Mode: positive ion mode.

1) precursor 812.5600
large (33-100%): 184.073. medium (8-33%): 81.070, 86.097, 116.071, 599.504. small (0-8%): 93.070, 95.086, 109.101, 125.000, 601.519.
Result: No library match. No formula scored well. Fragments with one fitting formula: 116.071 C5H10NO2+, 95.086 C7H11+, 86.097 C5H12N+, 81.070 C6H9+. Elutes at 19.5 min.

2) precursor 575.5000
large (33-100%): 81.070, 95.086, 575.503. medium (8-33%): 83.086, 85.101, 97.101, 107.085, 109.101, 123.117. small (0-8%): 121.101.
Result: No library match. Ranked ion formulas (unconfirmed): C32H67N2O6+, score 0.36; C37H67O4+, score 0.15. Fragments with one fitting formula: 123.117 C9H15+, 121.101 C9H13+, 109.101 C8H13+, 107.085 C8H11+, 97.101 C7H13+, 95.086 C7H11+, 85.101 C6H13+, 83.086 C6H11+, 81.070 C6H9+. Elutes at 19.6 min.

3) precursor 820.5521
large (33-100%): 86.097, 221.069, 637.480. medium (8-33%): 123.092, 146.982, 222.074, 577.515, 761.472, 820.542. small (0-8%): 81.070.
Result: A weak lead: PC 36:4;O, C44H80NO9P, [M+Na]+. Elutes at 19.6 min.
Fragment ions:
  m/z 820.542 C44H80NNaO9P+ (precursor)
  m/z 761.472 C41H71NaO9P+
  m/z 146.982 C2H5NaO4P+
  m/z 86.097 C5H12N+
  m/z 81.070 C6H9+

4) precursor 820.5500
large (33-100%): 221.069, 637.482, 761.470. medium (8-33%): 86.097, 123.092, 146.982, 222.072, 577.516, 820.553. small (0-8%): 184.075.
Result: A weak lead: PC 36:4;O, C44H80NO9P, [M+Na]+. Elutes at 19.6 min.
Fragment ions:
  m/z 820.553 C44H80NNaO9P+ (precursor)
  m/z 761.470 C41H71NaO9P+
  m/z 146.982 C2H5NaO4P+
  m/z 86.097 C5H12N+

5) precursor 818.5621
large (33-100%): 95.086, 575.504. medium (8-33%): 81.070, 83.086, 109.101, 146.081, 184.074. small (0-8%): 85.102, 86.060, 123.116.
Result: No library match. No formula scored well. Fragments with one fitting formula: 146.081 C6H12NO3+, 109.101 C8H13+, 95.086 C7H11+, 86.060 C4H8NO+, 83.086 C6H11+, 81.070 C6H9+. Elutes at 19.7 min.

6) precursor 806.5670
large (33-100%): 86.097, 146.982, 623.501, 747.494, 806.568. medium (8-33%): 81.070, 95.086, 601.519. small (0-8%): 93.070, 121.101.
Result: Ion C44H82NNaO8P+, likely [M+Na]+ of C44H82NO8P; structure open. Elutes at 19.7 min.
Fragment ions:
  m/z 806.568 C44H82NNaO8P+ (precursor)
  m/z 747.494 C41H73NaO8P+
  m/z 146.982 C2H5NaO4P+
  m/z 95.086 C7H11+
  m/z 86.097 C5H12N+
  m/z 81.070 C6H9+

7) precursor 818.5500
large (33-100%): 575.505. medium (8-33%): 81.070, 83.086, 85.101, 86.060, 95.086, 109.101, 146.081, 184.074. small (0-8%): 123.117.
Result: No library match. No formula scored well. Fragments with one fitting formula: 146.081 C6H12NO3+, 123.117 C9H15+, 109.101 C8H13+, 95.086 C7H11+, 86.060 C4H8NO+, 85.101 C6H13+, 83.086 C6H11+, 81.070 C6H9+. Elutes at 19.7 min.

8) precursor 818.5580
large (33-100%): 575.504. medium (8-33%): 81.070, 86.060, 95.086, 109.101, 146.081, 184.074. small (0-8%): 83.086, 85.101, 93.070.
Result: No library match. No formula scored well. Fragments with one fitting formula: 146.081 C6H12NO3+, 109.101 C8H13+, 95.086 C7H11+, 86.060 C4H8NO+, 85.101 C6H13+, 83.086 C6H11+, 81.070 C6H9+. Elutes at 19.7 min.

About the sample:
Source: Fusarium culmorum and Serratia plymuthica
Acquired on: Q-Exactive
Preparation in this study: Extracts from PDA agar plates; untargeted LC-MS/MS on a Q-Exactive.
Treatment: co-culture interaction zone
Medium: PDA agar
Project: Fusarium - Serratia Interaction
